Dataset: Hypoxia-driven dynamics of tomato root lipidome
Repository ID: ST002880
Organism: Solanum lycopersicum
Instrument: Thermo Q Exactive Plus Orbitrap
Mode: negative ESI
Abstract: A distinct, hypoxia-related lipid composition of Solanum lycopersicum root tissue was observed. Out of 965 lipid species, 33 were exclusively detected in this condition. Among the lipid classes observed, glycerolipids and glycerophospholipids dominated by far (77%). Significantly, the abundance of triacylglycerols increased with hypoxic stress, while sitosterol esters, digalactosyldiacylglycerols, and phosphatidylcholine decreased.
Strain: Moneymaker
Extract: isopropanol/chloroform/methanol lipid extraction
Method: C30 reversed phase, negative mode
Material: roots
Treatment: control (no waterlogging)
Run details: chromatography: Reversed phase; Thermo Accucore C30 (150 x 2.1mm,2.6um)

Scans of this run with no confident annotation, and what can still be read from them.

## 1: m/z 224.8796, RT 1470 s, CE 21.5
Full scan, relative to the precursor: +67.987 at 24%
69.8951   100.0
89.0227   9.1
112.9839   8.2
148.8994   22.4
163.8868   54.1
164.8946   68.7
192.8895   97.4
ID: Reads as inorganic or metal-containing ion.

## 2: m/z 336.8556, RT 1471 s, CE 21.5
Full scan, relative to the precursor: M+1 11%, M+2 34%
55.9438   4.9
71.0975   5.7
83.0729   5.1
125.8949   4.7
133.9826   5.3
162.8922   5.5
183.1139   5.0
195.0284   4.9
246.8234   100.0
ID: Reads as inorganic or metal-containing ion.

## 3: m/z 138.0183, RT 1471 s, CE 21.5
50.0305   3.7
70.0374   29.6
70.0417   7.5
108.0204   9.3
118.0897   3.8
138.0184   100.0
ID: Reads as inorganic or metal-containing ion. A better scan would help confirm this.

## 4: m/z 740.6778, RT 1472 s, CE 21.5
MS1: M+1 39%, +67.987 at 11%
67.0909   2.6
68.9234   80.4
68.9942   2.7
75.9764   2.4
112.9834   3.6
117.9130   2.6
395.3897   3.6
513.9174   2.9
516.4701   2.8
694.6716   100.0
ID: Tentative composition C45H90NO6-. Class: Sphingolipids.
Assigned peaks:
- 694.6716 C44H88NO4- loss of CH2O2

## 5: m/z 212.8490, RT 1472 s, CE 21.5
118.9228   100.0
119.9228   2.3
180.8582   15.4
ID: Reads as inorganic or metal-containing ion. The spectrum may be mixed.

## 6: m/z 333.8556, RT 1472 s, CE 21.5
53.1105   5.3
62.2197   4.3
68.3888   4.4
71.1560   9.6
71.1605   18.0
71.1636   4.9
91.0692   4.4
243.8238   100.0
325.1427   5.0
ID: Reads as inorganic or metal-containing ion. A better scan would help confirm this.

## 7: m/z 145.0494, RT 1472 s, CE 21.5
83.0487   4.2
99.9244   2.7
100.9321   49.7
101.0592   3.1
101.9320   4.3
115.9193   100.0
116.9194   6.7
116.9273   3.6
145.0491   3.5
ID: Reads as inorganic or metal-containing ion. The spectrum may be mixed.

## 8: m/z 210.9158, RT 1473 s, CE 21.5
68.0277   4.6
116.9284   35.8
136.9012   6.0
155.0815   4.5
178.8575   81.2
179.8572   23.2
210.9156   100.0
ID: Reads as inorganic or metal-containing ion. The spectrum may be mixed.
